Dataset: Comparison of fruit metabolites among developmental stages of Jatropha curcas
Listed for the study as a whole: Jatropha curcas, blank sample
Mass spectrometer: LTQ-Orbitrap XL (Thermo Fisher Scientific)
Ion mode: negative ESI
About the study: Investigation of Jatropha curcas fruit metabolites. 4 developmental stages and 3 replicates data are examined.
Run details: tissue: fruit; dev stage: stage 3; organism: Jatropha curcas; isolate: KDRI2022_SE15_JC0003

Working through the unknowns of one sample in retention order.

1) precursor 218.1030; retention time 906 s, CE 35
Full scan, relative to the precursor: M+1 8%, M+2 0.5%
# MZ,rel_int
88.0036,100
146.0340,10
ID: Ion formula probably C9H16NO5-. This scan alone may not settle the call. (p = 0.88).
Structure candidates for C9H17NO5 [M-H]-, most likely first: 0.21 pantothenic acid, CC(C)(CO)C(O)C(=O)NCCC(=O)O; 0.79 other
Peak formulas, by exact mass: m/z 88.0036 C2H2NO3- loss of C7H14O2

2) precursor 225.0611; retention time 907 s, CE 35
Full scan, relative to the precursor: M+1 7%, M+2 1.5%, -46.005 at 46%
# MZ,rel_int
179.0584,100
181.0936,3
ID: Ion formula probably C7H13O8-. Another ion of the same compound would help confirm this.

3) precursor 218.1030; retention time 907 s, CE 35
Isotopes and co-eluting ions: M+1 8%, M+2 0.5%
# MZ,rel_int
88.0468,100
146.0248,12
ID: Ion formula probably C9H16NO5-. This scan alone may not settle the call. Much of the strong signal is not assigned to this ion.

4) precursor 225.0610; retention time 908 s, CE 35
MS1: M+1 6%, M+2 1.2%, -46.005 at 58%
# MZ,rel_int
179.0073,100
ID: Ion formula probably C7H13O8-. Another ion of the same compound would help confirm this. Much of the strong signal is not assigned to this ion.

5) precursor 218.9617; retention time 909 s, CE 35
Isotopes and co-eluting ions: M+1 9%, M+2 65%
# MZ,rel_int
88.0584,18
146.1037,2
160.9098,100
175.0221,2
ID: Ion formula probably C8H5Cl2O3-. This scan alone may not settle the call. Much of the strong signal is not assigned to this ion.

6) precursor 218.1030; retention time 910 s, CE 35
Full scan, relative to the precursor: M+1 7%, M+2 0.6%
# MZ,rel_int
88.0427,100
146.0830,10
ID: Ion formula probably C9H16NO5-. This scan alone may not settle the call. Much of the strong signal is not assigned to this ion.

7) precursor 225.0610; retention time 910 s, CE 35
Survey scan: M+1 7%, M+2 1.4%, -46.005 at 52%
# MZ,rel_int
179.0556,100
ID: Ion formula probably C7H13O8-. Another ion of the same compound would help confirm this. (p = 0.70).
Peak formulas, by exact mass: m/z 179.0556 C6H11O6- loss of CH2O2

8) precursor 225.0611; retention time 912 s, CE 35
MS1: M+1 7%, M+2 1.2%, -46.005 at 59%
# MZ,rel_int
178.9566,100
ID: Ion formula probably C7H13O8-. Another ion of the same compound would help confirm this. Much of the strong signal is not assigned to this ion.

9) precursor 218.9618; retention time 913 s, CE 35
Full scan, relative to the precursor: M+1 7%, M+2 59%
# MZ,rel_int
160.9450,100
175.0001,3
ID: Ion formula probably C8H5Cl2O3-. This scan alone may not settle the call. Much of the strong signal is not assigned to this ion.

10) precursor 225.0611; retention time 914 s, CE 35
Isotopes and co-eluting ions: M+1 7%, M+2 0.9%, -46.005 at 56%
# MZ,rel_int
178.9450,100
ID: Ion formula probably C7H13O8-. Another ion of the same compound would help confirm this. Much of the strong signal is not assigned to this ion.

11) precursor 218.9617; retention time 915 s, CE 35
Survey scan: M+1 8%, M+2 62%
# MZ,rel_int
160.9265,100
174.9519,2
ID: Ion formula probably C8H5Cl2O3-. This scan alone may not settle the call. Much of the strong signal is not assigned to this ion.

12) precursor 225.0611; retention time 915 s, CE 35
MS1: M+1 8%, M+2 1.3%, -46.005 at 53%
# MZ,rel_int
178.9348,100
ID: Ion formula probably C7H13O8-. Another ion of the same compound would help confirm this. Much of the strong signal is not assigned to this ion.

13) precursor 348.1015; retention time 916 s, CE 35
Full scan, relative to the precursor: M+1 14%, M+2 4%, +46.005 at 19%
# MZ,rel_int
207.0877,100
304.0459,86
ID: Ion formula probably C16H18N3O4S-. This scan alone may not settle the call. Much of the strong signal is not assigned to this ion.

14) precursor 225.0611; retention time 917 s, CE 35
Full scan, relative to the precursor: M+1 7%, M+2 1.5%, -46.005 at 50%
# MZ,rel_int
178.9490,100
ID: Ion formula probably C7H13O8-. Another ion of the same compound would help confirm this. Much of the strong signal is not assigned to this ion.

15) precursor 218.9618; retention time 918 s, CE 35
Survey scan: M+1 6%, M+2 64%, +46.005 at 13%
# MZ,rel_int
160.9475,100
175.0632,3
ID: Ion formula probably C8H5Cl2O3-. This scan alone may not settle the call. Much of the strong signal is not assigned to this ion.

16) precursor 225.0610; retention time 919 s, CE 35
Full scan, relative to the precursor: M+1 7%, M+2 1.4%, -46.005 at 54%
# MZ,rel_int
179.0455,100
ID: Ion formula probably C7H13O8-. Another ion of the same compound would help confirm this. Much of the strong signal is not assigned to this ion.

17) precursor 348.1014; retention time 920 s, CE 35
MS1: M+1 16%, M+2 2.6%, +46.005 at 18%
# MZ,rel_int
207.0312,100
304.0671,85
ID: Likely Ampicillin, CC1(C)SC2C(NC(=O)C(N)c3ccccc3)C(=O)N2C1C(=O)O or a close isomer (C16H19N3O4S, [M-H]-). This scan alone may not settle the call. (p = 0.75).
Structure candidates for C16H19N3O4S [M-H]-, most likely first: 0.16 Ampicillin, CC1(C)SC2C(NC(=O)C(N)c3ccccc3)C(=O)N2C1C(=O)O; 0.84 other
Peak formulas, by exact mass: m/z 304.0671 C15H14NO4S- loss of CH4N2

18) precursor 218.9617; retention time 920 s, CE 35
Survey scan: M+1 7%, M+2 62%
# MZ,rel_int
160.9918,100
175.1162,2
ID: Ion formula probably C8H5Cl2O3-. Much of the strong signal is not assigned to this ion.

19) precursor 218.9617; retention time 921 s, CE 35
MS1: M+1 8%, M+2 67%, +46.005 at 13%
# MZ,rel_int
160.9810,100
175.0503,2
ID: Ion formula probably C8H5Cl2O3-. Much of the strong signal is not assigned to this ion.

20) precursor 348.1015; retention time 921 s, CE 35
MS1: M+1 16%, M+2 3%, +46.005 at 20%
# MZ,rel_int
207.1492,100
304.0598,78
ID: Ion formula probably C16H18N3O4S-. This scan alone may not settle the call. Much of the strong signal is not assigned to this ion.

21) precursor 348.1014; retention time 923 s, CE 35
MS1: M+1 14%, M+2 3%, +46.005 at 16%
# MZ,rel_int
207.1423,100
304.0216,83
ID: Ion formula probably C16H18N3O4S-. This scan alone may not settle the call. Much of the strong signal is not assigned to this ion.

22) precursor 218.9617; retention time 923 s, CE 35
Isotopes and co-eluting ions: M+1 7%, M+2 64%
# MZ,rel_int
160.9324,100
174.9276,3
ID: Composition C8H5Cl2O3-; not identified further. This scan alone may not settle the call. Much of the strong signal is not assigned to this ion.

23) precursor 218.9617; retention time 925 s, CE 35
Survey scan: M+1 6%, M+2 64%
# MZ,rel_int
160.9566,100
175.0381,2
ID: Tentatively 2,4-Dichlorophenoxyacetic acid, O=C(O)COc1ccc(Cl)cc1Cl or a related isomer (C8H6Cl2O3, [M-H]-). Likely class: Benzene and substituted derivatives. (p = 0.66).
Structure candidates for C8H6Cl2O3 [M-H]-, most likely first: 0.32 2,4-Dichlorophenoxyacetic acid, O=C(O)COc1ccc(Cl)cc1Cl; 0.68 other
Peak formulas, by exact mass: m/z 160.9566 C6H3Cl2O- loss of C2H2O2

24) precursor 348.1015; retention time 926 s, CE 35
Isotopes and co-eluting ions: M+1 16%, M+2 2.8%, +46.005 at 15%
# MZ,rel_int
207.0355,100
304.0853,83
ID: Tentatively Ampicillin, CC1(C)SC2C(NC(=O)C(N)c3ccccc3)C(=O)N2C1C(=O)O or a related isomer (C16H19N3O4S, [M-H]-). This scan alone may not settle the call. (p = 0.56).
Structure candidates for C16H19N3O4S [M-H]-, most likely first: 0.56 Ampicillin, CC1(C)SC2C(NC(=O)C(N)c3ccccc3)C(=O)N2C1C(=O)O; 0.06 CC1(C)SC2CN(NC(=O)Cc3ccccc3)C(=O)N2C1C(=O)O; 0.06 Penicillin T, CC1(C)SC2C(NC(=O)Cc3ccc(N)cc3)C(=O)N2C1C(=O)O; 0.04 cephradine, CC1=C(C(=O)O)N2C(=O)C(NC(=O)C(N)C3=CCC=CC3)C2SC1; 0.28 other

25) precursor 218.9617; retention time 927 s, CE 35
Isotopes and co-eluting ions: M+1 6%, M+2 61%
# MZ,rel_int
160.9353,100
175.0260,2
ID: Ion formula probably C8H5Cl2O3-. Much of the strong signal is not assigned to this ion.
